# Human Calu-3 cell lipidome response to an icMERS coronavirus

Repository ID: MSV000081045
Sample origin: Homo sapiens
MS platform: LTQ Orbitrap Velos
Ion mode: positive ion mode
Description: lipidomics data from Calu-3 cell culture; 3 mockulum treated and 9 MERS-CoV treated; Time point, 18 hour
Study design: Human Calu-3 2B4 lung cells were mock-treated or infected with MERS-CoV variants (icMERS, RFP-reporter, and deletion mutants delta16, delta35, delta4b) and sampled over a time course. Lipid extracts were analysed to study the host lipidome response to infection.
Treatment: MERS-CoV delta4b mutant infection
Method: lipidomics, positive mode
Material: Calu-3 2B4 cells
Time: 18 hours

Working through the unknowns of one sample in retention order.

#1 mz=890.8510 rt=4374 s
563.5986,357 577.5581,59 589.6437,84 591.6316,1000 603.6656,67 605.6448,81 617.6202,723[C42H81O2+] 619.7634,93 631.7432,29 645.8121,68 872.8761,80 873.9042,616
Assignment: Ion formula probably C57H112NO5+. A better scan would help confirm this.

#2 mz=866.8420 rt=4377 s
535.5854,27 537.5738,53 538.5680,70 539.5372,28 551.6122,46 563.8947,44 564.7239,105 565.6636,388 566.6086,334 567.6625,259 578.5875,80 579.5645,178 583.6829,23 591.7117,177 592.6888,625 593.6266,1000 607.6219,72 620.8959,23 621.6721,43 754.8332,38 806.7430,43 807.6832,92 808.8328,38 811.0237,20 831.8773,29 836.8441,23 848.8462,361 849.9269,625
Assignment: Ion formula probably C55H110NO5+. What was isolated is the M+2 isotope of that ion.

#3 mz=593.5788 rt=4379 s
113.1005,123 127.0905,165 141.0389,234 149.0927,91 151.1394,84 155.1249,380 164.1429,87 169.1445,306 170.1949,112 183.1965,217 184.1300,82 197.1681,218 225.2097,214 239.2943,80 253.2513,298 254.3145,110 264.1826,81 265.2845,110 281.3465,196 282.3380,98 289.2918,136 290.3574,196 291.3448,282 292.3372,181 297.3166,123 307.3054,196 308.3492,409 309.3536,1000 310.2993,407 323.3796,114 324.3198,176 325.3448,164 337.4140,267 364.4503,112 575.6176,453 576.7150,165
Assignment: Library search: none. Formula: undetermined. By mass alone: 169.1445 C8H17N4+, 164.1429 C11H18N+.

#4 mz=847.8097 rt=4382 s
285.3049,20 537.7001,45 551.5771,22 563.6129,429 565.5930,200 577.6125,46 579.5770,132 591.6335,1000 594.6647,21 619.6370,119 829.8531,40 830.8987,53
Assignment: Ion formula probably C55H107O5+. A better scan would help confirm this.

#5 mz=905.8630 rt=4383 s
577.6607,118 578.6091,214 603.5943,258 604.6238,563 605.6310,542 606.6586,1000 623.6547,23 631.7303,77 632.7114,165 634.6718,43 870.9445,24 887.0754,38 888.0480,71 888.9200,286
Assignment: Ion formula probably C57H113N2O5+. A better scan would help confirm this.

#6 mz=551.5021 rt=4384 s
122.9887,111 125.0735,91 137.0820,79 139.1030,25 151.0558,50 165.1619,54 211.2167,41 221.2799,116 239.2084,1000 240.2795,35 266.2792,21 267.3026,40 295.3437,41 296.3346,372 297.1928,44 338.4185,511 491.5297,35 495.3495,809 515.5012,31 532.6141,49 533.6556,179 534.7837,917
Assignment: The ion is C35H67O4+. A better scan would help confirm this. Some main peaks are unassigned, so the spectrum may be mixed.

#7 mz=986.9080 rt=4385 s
575.5721,32 577.5657,52 603.6119,534 605.5937,56 631.6491,76 659.6389,98 685.7135,78 687.6881,1000 713.7180,61[C49H93O2+] 715.6822,36 951.9890,20 969.9109,248[C63H119NO5+•]
Assignment: Ion formula probably C63H120NO6+.

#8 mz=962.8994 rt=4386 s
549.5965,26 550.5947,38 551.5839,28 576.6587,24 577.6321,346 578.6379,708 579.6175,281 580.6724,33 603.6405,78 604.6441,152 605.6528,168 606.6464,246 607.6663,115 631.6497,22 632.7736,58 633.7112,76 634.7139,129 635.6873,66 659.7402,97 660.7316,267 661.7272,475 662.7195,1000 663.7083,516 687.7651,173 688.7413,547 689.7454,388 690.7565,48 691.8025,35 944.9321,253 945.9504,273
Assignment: Ion formula probably C61H118NO6+. What was isolated is the M+2 isotope of that ion.

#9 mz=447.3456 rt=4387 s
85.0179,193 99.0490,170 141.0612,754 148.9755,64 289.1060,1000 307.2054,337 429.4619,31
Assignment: Ion formula probably C28H47O4+. A better scan would help confirm this. Some main peaks are unassigned, so the spectrum may be mixed.

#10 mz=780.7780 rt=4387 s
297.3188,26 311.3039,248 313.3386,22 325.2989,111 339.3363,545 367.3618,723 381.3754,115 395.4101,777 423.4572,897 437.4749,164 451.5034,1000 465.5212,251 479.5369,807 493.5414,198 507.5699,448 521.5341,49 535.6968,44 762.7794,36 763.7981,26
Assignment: Ion formula probably C50H102NO4+. A better scan would help confirm this.

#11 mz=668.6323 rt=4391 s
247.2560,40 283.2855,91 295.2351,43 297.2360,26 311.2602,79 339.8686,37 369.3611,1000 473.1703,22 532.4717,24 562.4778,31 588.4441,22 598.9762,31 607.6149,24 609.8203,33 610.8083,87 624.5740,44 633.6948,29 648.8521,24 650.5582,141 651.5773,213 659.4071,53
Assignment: Ion formula probably C45H82NO2+.

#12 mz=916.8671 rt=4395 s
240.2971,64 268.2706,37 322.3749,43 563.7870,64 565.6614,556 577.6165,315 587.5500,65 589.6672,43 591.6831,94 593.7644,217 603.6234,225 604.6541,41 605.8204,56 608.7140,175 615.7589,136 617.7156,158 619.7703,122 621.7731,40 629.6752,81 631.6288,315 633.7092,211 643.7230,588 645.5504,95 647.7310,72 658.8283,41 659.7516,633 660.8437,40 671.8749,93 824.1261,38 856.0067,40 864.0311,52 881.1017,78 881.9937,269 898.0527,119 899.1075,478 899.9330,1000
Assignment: Ion formula probably C59H114NO5+. A better scan would help confirm this.

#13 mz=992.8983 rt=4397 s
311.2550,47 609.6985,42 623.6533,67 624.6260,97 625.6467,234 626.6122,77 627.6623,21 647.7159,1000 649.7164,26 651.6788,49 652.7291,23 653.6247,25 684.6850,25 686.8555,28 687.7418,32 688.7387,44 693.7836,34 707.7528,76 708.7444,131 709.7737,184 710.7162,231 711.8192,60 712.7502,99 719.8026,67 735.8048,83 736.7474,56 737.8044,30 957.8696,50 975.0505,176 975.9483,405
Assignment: Ion formula probably C65H118NO5+. A better scan would help confirm this.

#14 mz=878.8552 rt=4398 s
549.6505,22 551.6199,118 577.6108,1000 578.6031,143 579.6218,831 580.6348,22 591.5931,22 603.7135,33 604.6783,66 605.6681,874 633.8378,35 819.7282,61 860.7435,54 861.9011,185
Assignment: Ion formula probably C56H112NO5+. A better scan would help confirm this.

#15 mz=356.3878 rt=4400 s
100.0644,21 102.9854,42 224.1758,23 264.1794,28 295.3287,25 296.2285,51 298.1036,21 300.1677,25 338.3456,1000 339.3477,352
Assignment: Ion formula probably C23H50NO+. A better scan would help confirm this. Some main peaks are unassigned, so the spectrum may be mixed.

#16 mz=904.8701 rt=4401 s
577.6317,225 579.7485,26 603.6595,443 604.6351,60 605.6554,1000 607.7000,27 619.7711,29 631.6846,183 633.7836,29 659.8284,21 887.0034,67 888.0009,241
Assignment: Ion formula probably C58H114NO5+. A better scan would help confirm this.
